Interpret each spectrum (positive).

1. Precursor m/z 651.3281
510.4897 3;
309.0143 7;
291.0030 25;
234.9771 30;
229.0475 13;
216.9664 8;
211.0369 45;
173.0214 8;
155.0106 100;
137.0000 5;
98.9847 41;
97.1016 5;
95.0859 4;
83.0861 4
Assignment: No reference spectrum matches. Formula candidates: C27H57O13P2+ (93% of fragment height); C32H53NaO10P+ (93% of fragment height). Small ions: 97.1016 C7H13+. tR 9.1 min.

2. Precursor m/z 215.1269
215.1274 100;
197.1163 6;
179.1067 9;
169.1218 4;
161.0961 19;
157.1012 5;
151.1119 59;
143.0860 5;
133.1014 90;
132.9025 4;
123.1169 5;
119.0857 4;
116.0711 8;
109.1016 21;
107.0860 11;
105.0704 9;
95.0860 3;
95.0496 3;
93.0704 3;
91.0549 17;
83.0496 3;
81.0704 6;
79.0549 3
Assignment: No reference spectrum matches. Formula: undetermined. Precursor loses 3 H2O to 161.0961, CH2O2 + H2O to 151.1119. Small ions: 151.1119 C10H15O+, 123.1169 C9H15+, 109.1016 C8H13+, 107.0860 C8H11+, 81.0704 C6H9+. tR 5.0 min.

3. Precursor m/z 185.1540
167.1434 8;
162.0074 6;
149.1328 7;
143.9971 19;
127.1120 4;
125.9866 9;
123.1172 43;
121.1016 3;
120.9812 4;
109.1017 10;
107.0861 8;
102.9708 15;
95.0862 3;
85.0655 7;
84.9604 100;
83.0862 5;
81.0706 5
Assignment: C11H21O2+; most likely C11H20O2 as [M+H]+. No structure assigned. Much of the strong signal is not assigned to this ion. tR 5.9 min.

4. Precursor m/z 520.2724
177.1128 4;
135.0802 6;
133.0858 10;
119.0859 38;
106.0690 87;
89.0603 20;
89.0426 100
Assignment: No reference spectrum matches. Formula candidates: C28H42NO6S+ (80% of fragment height). Small ions: 133.0858 C6H13O3+, 119.0859 C9H11+, 89.0603 C4H9O2+. Often a marker: 89.0603 (polyethylene glycol unit); isomers are possible. tR 8.3 min.

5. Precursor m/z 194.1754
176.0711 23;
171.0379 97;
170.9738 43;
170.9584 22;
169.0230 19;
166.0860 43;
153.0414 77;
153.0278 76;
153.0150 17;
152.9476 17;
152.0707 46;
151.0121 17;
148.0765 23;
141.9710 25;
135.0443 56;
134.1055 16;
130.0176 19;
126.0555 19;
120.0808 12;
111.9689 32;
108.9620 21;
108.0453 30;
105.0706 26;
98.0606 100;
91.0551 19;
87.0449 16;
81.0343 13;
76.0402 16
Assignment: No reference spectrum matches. Formula: undetermined. tR 2.7 min.

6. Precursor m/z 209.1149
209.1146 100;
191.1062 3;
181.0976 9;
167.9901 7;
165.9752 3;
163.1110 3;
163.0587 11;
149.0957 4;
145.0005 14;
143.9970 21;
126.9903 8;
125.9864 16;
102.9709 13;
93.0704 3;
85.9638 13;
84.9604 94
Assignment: Ion formula probably C10H18NaO3+. This spectrum alone may not be enough to confirm it. Much of the strong signal is not assigned to this ion. tR 3.4 min.

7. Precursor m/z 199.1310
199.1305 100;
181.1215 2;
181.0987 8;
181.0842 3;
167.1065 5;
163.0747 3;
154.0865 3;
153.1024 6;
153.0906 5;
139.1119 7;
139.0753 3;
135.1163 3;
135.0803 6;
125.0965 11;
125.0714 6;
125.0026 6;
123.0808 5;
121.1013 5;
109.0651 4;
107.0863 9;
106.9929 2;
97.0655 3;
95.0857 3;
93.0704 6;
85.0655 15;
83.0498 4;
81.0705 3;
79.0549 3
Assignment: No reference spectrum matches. Formula: undetermined. Precursor loses H2O to 181.1215. Small ions: 154.0865 C8H12NO2+, 153.1024 C8H13N2O+, 139.1119 C9H15O+, 125.0965 C8H13O+, 125.0714 C6H9N2O+, 123.0808 C8H11O+, 121.1013 C9H13+, 95.0857 C7H11+. tR 3.6 min.

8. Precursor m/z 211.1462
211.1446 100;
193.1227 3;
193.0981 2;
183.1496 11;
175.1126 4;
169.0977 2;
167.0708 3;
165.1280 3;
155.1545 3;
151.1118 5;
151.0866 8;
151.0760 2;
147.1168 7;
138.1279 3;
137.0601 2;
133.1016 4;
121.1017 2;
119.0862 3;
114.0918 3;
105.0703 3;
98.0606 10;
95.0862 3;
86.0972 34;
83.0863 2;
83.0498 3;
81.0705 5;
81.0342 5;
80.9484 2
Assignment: C11H19N2O2+; most likely C11H18N2O2 as [M+H]+. No structure assigned. tR 1.1 min.
Assigned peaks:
- 211.1446 C11H19N2O2+ precursor
- 183.1496 C10H19N2O+ (loss of CO)
- 169.0977 C8H13N2O2+ (loss of C3H6)
- 155.1545 C9H19N2+ (loss of C2O2)
- 151.1118 C10H15O+ (loss of CH4N2O)
- 151.0866 C8H11N2O+ (loss of C3H8O)
- 151.0760 C9H11O2+ (loss of C2H8N2)
- 138.1279 C9H16N+ (loss of C2H3NO2)
- 137.0601 C8H9O2+ (loss of C3H10N2)
- 133.1016 C10H13+ (loss of CH6N2O2)
- 121.1017 C9H13+ (loss of C2H6N2O2)
- 119.0862 C9H11+ (loss of C2H8N2O2)
- 114.0918 C6H12NO+ (loss of C5H7NO)
- 105.0703 C8H9+ (loss of C3H10N2O2)
- 98.0606 C5H8NO+ (loss of C6H11NO)
- 95.0862 C7H11+ (loss of C4H8N2O2)
- 86.0972 C5H12N+ (loss of C6H7NO2)
- 83.0863 C6H11+ (loss of C5H8N2O2)
- 83.0498 C5H7O+ (loss of C6H12N2O)
- 81.0705 C6H9+ (loss of C5H10N2O2)
- 81.0342 C5H5O+ (loss of C6H14N2O)

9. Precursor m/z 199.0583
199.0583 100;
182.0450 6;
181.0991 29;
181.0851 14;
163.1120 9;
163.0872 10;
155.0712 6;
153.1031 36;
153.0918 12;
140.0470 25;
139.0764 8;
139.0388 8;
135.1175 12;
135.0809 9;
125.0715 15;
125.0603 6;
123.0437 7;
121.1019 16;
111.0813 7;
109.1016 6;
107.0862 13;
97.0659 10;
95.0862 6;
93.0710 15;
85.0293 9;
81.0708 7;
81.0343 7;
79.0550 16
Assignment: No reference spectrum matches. Formula: undetermined. Small ions: 139.0388 C7H7O3+, 125.0715 C6H9N2O+. tR 1.9 min.

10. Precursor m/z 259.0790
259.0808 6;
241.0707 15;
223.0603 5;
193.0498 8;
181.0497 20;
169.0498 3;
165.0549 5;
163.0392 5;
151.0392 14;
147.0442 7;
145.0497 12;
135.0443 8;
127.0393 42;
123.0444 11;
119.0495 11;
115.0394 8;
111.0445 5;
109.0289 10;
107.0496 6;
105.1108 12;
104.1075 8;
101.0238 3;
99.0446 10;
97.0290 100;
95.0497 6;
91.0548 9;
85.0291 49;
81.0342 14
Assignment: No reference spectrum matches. Formula candidates: C9H16NaO7+ (80% of fragment height). The first would be C9H16O7 as [M+Na]+. If C9H16NaO7+: fragment formulas: 181.0497 C9H9O4+, 165.0549 C9H9O3+, 163.0392 C9H7O3+, 151.0392 C8H7O3+, 145.0497 C6H9O4+, 135.0443 C8H7O2+, 127.0393 C6H7O3+, 123.0444 C7H7O2+, 119.0495 C8H7O+, 115.0394 C5H7O3+, 111.0445 C6H7O2+, 109.0289 C6H5O2+, 107.0496 C7H7O+, 99.0446 C5H7O2+, 97.0290 C5H5O2+, 95.0497 C6H7O+, 91.0548 C7H7+, 85.0291 C4H5O2+, 81.0342 C5H5O+. tR 0.3 min.

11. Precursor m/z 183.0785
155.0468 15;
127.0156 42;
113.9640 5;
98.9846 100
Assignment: Likely Triethyl phosphate, CCOP(=O)(OCC)OCC or a close isomer (C6H15O4P, [M+H]+). tR 4.4 min.
Candidates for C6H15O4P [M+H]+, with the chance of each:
- 0.49 Triethyl phosphate, CCOP(=O)(OCC)OCC
- 0.51 other
Assigned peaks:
- 155.0468 C4H12O4P+ (loss of C2H4)
- 127.0156 C2H8O4P+ (loss of C4H8)
- 98.9846 H4O4P+ (loss of C6H12)

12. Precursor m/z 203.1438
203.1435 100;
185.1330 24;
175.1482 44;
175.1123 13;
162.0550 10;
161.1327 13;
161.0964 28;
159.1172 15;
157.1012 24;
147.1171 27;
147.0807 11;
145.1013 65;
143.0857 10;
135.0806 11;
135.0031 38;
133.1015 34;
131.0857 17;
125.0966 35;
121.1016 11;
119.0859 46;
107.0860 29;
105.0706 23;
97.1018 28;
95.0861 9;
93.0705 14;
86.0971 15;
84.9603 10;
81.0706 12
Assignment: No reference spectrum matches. Formula: undetermined. Precursor loses H2O to 185.1330, CO to 175.1482, C3H6 to 161.0964, C6H6 to 125.0966. Small ions: 161.1327 C12H17+, 159.1172 C12H15+, 157.1012 C12H13+, 147.1171 C11H15+, 145.1013 C11H13+, 143.0857 C11H11+, 135.0806 C9H11O+, 133.1015 C10H13+, 131.0857 C10H11+, 125.0966 C8H13O+, 121.1016 C9H13+, 119.0859 C9H11+, 107.0860 C8H11+, 105.0706 C8H9+, 97.1018 C7H13+, 95.0861 C7H11+, 93.0705 C7H9+, 81.0706 C6H9+. tR 3.1 min.

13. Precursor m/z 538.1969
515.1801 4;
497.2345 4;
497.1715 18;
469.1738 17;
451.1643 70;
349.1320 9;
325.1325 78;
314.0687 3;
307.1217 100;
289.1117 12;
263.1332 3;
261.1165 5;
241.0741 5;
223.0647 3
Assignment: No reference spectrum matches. Formula: undetermined. tR 5.0 min.

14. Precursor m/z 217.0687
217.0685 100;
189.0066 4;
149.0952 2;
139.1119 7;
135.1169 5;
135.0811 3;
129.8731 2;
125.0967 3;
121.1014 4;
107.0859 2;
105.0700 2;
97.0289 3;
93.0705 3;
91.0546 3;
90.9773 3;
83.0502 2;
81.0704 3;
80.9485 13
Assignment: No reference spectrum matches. Formula: undetermined. Small ions: 105.0700 C8H9+, 93.0705 C7H9+, 91.0546 C7H7+. Often a marker: 91.0546 (benzyl or tropylium); isomers are possible. tR 0.8 min.

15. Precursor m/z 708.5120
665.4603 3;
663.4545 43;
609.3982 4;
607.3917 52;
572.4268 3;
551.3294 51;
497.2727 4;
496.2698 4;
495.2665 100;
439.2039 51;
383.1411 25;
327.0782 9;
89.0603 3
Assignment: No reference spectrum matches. Formula candidates: C44H71NO4P+ (81% of fragment height). Precursor loses C2H7N to 663.4545. tR 12.8 min.

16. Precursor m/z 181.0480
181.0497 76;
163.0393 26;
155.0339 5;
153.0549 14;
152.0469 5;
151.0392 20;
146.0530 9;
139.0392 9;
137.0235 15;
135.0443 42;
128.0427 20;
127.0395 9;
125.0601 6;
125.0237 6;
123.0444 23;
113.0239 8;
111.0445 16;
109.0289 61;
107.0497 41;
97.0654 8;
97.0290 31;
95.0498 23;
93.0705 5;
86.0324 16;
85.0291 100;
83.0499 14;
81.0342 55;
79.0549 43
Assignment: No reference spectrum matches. Formula: undetermined. Small ions: 153.0549 C8H9O3+, 139.0392 C7H7O3+, 127.0395 C6H7O3+, 125.0601 C7H9O2+, 125.0237 C6H5O3+, 123.0444 C7H7O2+, 113.0239 C5H5O3+, 111.0445 C6H7O2+, 109.0289 C6H5O2+, 97.0654 C6H9O+, 97.0290 C5H5O2+, 95.0498 C6H7O+, 85.0291 C4H5O2+, 83.0499 C5H7O+, 81.0342 C5H5O+, 79.0549 C6H7+. tR 0.3 min.

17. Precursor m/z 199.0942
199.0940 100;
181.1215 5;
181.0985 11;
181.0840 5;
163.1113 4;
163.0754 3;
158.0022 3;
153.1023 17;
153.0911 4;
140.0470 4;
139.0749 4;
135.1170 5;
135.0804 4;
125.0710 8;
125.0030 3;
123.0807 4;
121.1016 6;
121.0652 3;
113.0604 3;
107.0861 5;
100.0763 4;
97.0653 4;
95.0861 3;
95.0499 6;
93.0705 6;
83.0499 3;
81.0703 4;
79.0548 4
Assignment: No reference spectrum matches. Formula: undetermined. Precursor loses H2O to 181.0840. Small ions: 153.1023 C8H13N2O+, 125.0710 C6H9N2O+. tR 3.1 min.

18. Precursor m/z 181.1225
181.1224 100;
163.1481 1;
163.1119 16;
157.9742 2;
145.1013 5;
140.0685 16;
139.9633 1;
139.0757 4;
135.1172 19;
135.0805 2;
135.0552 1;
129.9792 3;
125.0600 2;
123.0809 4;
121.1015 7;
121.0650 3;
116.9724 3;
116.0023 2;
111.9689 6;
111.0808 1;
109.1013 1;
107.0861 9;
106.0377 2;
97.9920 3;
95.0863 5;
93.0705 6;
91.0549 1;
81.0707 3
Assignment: [M+H]+ of C11H16O2, probably Dihydroactinidiolide, CC1(C)CCCC2(C)OC(=O)C=C12. tR 6.3 min.
Candidates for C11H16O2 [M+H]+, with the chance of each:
- 0.80 Dihydroactinidiolide, CC1(C)CCCC2(C)OC(=O)C=C12
- 0.20 other
Assigned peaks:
- 181.1224 C11H17O2+ precursor
- 163.1119 C11H15O+ (loss of H2O)
- 145.1013 C11H13+ (loss of 2 H2O)
- 139.0757 C8H11O2+ (loss of C3H6)
- 135.1172 C10H15+ (loss of CH2O2)
- 135.0805 C9H11O+ (loss of C2H6O)
- 125.0600 C7H9O2+ (loss of C4H8)
- 123.0809 C8H11O+ (loss of C3H6O)
- 121.1015 C9H13+ (loss of C2H4O2)
- 121.0650 C8H9O+ (loss of C3H8O)
- 111.0808 C7H11O+ (loss of C4H6O)
- 109.1013 C8H13+ (loss of C3H4O2)
- 107.0861 C8H11+ (loss of C3H6O2)
- 95.0863 C7H11+ (loss of C4H6O2)
- 93.0705 C7H9+ (loss of C4H8O2)
- 91.0549 C7H7+ (loss of C4H10O2)
- 81.0707 C6H9+ (loss of C5H8O2)

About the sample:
Organism: Mus musculus
Mass spectrometer: Q Exactive
Preparation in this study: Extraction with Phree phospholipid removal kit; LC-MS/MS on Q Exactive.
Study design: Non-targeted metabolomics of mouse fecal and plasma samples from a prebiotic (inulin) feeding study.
Extract: Phree phospholipid removal kit
Treatment: inulin prebiotic
Title: Plasma and Fecal Samples
MassIVE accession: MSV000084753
